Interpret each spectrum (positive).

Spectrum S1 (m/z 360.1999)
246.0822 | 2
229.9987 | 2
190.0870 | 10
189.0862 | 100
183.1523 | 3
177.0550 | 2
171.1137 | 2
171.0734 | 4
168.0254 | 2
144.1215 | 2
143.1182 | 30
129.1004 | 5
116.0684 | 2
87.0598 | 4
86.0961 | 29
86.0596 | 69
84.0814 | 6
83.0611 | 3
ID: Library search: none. No formula scored well. Small ions: 143.1182 C7H15N2O+, 86.0961 C5H12N+, 86.0596 C4H8NO+, 84.0814 C5H10N+. It comes off at 1.5 min.

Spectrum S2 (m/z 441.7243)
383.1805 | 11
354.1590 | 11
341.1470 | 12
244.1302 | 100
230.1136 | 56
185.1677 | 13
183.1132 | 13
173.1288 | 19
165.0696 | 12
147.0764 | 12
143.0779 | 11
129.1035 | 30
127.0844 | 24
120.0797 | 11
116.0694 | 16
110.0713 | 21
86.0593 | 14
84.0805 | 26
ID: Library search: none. No formula scored well. Small ions: 147.0764 C5H11N2O3+, 86.0593 C4H8NO+, 84.0805 C5H10N+. It comes off at 2.2 min.

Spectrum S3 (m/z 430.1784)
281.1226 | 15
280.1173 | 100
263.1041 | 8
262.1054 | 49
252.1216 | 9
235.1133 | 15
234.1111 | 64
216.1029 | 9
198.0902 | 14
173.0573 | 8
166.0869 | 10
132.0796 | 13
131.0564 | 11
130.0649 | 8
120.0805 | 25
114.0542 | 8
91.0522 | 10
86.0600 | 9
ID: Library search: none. No formula scored well. Small ions: 166.0869 C9H12NO2+, 130.0649 C9H8N+, 120.0805 C8H10N+, 114.0542 C5H8NO2+, 86.0600 C4H8NO+. It comes off at 1.5 min.

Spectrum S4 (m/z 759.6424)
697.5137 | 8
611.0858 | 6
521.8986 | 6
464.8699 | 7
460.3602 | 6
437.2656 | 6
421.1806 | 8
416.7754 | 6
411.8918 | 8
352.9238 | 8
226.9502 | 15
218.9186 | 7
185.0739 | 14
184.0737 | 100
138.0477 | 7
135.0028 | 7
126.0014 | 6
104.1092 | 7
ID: A weak lead: SM 38:1;O2, C43H87N2O6P, [M+H]+. This scan alone may not settle the call. It comes off at 6.3 min.
Peaks:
184.0737 C5H15NO4P+

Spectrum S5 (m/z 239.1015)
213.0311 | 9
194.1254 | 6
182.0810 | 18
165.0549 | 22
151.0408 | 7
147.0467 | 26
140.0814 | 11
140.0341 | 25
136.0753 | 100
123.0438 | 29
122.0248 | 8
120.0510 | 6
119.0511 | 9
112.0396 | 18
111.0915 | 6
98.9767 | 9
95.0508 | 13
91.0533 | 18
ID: [M+H]+ of C11H14N2O4; a weak lead is Gly-Tyr, NCC(=O)NC(Cc1ccc(O)cc1)C(=O)O or something close to it. It comes off at 1.0 min.
Candidates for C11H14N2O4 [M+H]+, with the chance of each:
Gly-Tyr, NCC(=O)NC(Cc1ccc(O)cc1)C(=O)O 0.56
other 0.44
Peaks:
182.0810 C9H12NO3+
165.0549 C9H9O3+
140.0341 C6H6NO3+
136.0753 C8H10NO+
123.0438 C7H7O2+
112.0396 C5H6NO2+
111.0915 C6H11N2+
91.0533 C7H7+

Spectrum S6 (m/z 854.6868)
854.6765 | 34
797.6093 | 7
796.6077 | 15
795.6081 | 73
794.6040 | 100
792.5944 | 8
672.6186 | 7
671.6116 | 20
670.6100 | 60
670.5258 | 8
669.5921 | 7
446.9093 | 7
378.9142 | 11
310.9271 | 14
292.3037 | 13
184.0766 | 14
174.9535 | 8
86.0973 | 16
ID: Best ion formula, uncertain: C49H94N2O7P+. It comes off at 6.8 min.

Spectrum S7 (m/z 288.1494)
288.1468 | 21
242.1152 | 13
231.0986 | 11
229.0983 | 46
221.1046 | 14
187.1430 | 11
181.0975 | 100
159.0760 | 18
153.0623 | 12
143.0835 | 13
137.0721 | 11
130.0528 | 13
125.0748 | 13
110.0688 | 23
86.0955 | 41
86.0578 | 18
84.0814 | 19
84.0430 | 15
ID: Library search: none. No formula scored well. Small ions: 86.0955 C5H12N+, 84.0814 C5H10N+. It comes off at 1.0 min.

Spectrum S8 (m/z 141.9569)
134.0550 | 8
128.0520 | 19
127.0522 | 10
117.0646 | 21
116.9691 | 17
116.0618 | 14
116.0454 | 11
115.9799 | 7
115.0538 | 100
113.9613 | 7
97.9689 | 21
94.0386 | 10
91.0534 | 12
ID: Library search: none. No formula scored well. It comes off at 2.1 min.

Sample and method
Source: Cutibacterium acnes
MS platform: maXis
Preparation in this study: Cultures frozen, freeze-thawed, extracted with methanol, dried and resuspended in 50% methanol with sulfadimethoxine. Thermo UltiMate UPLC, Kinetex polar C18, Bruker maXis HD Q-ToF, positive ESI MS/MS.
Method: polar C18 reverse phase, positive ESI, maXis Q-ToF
Medium: fecal culture medium with bile salts
Extract: methanol
Time: 72 h anaerobic incubation
Strain: Propionibacterium acnes HL082PA2
Material: bacterial culture
Study: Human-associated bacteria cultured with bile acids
